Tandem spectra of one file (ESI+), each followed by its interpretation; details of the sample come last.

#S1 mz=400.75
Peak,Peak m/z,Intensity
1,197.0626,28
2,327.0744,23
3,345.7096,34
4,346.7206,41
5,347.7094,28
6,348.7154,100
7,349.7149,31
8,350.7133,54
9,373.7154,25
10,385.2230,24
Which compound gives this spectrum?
Likely inorganic or metal-containing ion. Confidence 0.65. Eluted at 1821 s.

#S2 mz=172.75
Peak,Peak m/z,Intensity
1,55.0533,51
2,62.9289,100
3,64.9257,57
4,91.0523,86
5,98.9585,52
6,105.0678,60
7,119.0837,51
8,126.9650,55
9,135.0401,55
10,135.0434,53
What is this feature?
No confident match or formula. Eluted at 1821 s.

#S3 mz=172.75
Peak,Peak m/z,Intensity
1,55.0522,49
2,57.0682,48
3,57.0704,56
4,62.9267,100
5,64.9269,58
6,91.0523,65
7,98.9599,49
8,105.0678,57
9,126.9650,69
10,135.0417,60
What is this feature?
Unknown. Eluted at 1822 s.

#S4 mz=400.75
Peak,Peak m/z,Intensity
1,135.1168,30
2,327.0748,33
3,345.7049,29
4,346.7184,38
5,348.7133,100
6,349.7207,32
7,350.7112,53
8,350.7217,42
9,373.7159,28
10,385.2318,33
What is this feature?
Likely inorganic or metal-containing ion. Confidence 0.65. Eluted at 1822 s.

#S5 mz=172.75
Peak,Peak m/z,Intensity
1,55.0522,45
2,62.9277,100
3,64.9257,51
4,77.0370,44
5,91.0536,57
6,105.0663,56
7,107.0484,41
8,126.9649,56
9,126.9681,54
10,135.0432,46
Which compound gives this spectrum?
No confident match or formula. Eluted at 1823 s.

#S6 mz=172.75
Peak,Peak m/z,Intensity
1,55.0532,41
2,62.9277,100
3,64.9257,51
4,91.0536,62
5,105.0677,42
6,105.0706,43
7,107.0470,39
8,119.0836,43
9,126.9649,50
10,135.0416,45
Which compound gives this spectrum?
Not annotated. Eluted at 1823 s.

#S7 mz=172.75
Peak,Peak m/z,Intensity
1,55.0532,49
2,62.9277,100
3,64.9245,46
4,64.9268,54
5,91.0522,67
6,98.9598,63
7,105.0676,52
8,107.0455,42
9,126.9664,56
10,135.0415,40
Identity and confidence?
No annotation. Eluted at 1824 s.

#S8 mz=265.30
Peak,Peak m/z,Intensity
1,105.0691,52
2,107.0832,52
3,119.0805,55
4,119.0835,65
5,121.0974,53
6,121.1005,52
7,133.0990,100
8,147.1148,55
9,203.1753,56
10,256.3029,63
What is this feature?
Not annotated. Eluted at 1824 s.

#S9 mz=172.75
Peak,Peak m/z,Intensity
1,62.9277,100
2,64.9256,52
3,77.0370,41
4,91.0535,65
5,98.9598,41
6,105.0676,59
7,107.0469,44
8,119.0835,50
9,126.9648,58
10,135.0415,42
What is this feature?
No confident match or formula. Eluted at 1825 s.

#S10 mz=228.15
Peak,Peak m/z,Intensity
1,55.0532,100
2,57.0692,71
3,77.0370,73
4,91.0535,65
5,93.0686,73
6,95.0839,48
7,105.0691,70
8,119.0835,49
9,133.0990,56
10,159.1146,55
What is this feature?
No confident match or formula. Eluted at 1825 s.

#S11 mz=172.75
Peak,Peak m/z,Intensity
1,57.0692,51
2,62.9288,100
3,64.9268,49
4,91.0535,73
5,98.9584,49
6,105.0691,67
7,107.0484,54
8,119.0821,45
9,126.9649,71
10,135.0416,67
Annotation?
No annotation. Eluted at 1826 s.

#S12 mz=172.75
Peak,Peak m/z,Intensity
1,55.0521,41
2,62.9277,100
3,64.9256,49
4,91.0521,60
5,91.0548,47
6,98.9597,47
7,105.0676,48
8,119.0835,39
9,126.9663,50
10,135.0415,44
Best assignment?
Not annotated. Eluted at 1827 s.

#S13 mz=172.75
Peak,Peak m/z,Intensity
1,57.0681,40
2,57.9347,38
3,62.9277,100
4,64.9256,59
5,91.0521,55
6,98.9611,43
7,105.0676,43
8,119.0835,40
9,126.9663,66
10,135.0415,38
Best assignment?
Unknown. Eluted at 1827 s.

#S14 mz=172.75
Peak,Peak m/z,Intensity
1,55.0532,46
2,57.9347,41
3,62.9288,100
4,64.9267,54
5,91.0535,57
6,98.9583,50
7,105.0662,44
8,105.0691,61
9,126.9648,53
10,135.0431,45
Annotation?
No confident match or formula. Eluted at 1828 s.

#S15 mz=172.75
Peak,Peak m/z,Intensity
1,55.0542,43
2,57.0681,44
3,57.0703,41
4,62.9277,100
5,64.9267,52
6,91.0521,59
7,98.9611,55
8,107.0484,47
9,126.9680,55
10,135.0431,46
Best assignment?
Unknown. Eluted at 1829 s.

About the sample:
Study organism: Water
Run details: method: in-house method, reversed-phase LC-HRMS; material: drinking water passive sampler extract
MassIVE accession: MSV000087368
